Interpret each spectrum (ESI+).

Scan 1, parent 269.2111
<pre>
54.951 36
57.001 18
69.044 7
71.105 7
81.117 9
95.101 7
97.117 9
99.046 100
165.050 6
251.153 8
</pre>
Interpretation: Ion formula probably C16H29O3+. This ion alone may not settle the call. Much of the strong signal is not assigned to this ion. Retention 11.3 min.

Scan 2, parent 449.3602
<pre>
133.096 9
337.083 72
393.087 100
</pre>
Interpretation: Composition C26H50NaO4+; not identified further. This ion alone may not settle the call. Retention 11.3 min.

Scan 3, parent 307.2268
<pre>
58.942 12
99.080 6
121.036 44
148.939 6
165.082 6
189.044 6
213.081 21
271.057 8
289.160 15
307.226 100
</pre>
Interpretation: Ion formula probably C19H31O3+. Retention 11.3 min.

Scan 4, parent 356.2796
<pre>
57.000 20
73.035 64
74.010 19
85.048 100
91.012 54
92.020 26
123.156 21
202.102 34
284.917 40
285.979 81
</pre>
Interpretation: Ion formula probably C20H38NO4+. A better scan would help confirm this. Much of the strong signal is not assigned to this ion. Retention 11.2 min.

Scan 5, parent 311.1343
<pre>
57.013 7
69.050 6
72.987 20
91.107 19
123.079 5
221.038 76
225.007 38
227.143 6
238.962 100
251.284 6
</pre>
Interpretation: Reads as siloxane background ion. A better scan would help confirm this. Retention 11.3 min.

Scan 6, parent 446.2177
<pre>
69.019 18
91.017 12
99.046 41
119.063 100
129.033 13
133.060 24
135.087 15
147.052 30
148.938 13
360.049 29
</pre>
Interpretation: Ion formula probably C24H32NO7+. A better scan would help confirm this. Much of the strong signal is not assigned to this ion. Retention 11.3 min.

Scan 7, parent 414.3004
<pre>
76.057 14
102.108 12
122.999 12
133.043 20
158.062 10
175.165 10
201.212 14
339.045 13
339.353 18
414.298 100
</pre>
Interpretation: Ion formula probably C26H40NO3+. This ion alone may not settle the call. Much of the strong signal is not assigned to this ion. Retention 11.2 min.

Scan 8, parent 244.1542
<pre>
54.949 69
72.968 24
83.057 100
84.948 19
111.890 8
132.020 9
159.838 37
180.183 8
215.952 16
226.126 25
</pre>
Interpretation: Ion formula probably C12H22NO4+. Much of the strong signal is not assigned to this ion. Retention 11.2 min.

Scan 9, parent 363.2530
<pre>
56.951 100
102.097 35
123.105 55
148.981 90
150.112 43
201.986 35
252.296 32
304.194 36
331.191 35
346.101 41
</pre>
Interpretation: Ion formula probably C22H35O4+. Much of the strong signal is not assigned to this ion. Retention 11.3 min.

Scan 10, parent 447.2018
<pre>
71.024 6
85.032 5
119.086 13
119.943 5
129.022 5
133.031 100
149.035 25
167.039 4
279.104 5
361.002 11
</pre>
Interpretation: Composition C24H31O8+; not identified further. A better scan would help confirm this. Much of the strong signal is not assigned to this ion. Retention 11.3 min.

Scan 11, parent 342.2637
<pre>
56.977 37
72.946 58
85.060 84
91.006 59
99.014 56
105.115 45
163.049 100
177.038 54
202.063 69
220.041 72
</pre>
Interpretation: Composition C19H36NO4+; not identified further. A better scan would help confirm this. Much of the strong signal is not assigned to this ion. Retention 11.2 min.

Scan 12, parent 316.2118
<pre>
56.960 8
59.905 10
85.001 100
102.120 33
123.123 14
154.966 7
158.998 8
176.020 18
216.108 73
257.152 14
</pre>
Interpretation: Composition C16H30NO5+; not identified further. A better scan would help confirm this. Much of the strong signal is not assigned to this ion. Retention 11.3 min.

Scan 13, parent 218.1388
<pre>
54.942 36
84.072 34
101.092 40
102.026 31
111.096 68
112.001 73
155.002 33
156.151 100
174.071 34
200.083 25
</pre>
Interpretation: Ion formula probably C10H20NO4+. Much of the strong signal is not assigned to this ion. Retention 11.3 min.

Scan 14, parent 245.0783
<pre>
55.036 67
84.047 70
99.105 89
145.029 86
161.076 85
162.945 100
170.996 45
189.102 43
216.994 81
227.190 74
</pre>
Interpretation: Ion formula probably C12H14NaO4+. A better scan would help confirm this. Much of the strong signal is not assigned to this ion. Retention 11.3 min.

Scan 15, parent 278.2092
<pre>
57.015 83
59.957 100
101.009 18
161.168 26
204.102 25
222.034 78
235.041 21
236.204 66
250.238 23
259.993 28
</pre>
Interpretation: Ion formula probably C15H29NNaO2+. This ion alone may not settle the call. Much of the strong signal is not assigned to this ion. Retention 11.3 min.

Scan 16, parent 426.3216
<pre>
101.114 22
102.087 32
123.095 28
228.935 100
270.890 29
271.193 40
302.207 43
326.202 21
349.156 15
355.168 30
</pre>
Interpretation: Ion formula probably C24H44NO5+. Much of the strong signal is not assigned to this ion. Retention 11.2 min.

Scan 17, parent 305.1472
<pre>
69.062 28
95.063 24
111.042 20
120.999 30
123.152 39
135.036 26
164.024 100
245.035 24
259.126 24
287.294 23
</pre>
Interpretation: Ion formula probably C14H22N2NaO4+. A better scan would help confirm this. Retention 11.3 min.

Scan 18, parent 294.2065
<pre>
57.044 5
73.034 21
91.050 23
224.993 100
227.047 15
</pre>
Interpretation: Ion formula probably C17H28NO3+. A better scan would help confirm this. Much of the strong signal is not assigned to this ion. Retention 11.3 min.

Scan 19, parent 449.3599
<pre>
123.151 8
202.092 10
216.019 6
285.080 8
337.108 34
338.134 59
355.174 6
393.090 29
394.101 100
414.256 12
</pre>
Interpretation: Composition C26H50NaO4+; not identified further. This ion alone may not settle the call. Much of the strong signal is not assigned to this ion. Retention 11.3 min.

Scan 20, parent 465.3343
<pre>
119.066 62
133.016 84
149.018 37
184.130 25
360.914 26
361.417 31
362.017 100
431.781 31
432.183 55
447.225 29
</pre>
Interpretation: No confident match or formula. Retention 11.3 min.

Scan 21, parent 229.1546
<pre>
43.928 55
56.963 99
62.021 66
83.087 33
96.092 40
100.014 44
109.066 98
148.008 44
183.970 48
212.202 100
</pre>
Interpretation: Ion formula probably C11H21N2O3+. A better scan would help confirm this. Much of the strong signal is not assigned to this ion. Retention 11.3 min.

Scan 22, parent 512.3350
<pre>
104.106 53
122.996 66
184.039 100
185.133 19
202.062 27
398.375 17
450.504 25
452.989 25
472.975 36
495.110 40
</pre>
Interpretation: Ion formula probably C24H51NO8P+. Much of the strong signal is not assigned to this ion. Retention 11.3 min.

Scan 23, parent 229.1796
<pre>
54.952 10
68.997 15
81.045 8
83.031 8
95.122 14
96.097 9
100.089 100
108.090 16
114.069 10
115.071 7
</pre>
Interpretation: Ion formula probably C13H25O3+. This ion alone may not settle the call. Retention 11.2 min.

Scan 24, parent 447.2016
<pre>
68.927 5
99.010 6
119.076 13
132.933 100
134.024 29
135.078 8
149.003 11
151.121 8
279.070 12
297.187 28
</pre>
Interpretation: Composition C24H31O8+; not identified further. A better scan would help confirm this. Much of the strong signal is not assigned to this ion. Retention 11.3 min.

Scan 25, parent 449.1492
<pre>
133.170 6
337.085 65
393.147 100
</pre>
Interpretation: Formula candidates: C20H25N4O6S+ 0.53. If right, neutral C20H24N4O6S, [M+H]+. Under C20H25N4O6S+: fragments: 393.147 C19H25N2O5S+, 337.085 C15H17N2O5S+. Retention 11.3 min.

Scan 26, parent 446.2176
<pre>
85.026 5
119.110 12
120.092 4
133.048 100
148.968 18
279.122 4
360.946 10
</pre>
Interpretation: Ion formula probably C24H32NO7+. A better scan would help confirm this. Retention 11.3 min.

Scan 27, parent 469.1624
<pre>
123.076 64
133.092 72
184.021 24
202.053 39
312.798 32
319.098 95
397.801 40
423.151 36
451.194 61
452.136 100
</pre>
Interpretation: Formula candidates: C21H29N2O8S+ 0.30. Retention 11.2 min.

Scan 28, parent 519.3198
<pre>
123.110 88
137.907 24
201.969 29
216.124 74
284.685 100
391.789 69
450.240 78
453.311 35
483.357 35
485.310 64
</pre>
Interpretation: Unknown. Retention 11.2 min.

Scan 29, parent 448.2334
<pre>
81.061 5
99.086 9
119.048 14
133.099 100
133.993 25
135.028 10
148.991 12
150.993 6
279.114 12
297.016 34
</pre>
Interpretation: Ion formula probably C24H34NO7+. A better scan would help confirm this. Much of the strong signal is not assigned to this ion. Retention 11.3 min.

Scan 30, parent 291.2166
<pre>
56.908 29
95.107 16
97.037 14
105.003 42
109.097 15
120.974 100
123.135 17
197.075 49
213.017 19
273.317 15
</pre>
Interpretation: Not annotated. Retention 11.3 min.

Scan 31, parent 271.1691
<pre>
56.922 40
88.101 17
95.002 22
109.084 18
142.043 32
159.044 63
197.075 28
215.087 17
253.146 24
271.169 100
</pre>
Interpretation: Ion formula probably C18H23O2+. Much of the strong signal is not assigned to this ion. Retention 11.2 min.

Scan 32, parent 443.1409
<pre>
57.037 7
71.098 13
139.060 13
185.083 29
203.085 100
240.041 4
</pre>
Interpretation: Formula candidates: C17H23N4O10+ 0.32. Retention 11.2 min.

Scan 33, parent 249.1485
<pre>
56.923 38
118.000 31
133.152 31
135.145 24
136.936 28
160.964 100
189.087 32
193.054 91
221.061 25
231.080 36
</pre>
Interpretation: Ion formula probably C15H21O3+. Much of the strong signal is not assigned to this ion. Retention 11.2 min.

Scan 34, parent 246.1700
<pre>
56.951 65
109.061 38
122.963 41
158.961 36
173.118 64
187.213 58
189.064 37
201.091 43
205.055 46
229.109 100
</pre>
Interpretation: Ion formula probably C12H24NO4+. Much of the strong signal is not assigned to this ion. Retention 11.3 min.

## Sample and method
Species: Homo sapiens
Instrument: Orbitrap Eclipse
Method: MS/MS in quadrupole linear ion trap
Material: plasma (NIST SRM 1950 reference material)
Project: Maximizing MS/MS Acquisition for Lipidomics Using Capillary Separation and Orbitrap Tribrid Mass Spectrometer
Keywords: lipidomics, nanoLC, tribrid instrument
MassIVE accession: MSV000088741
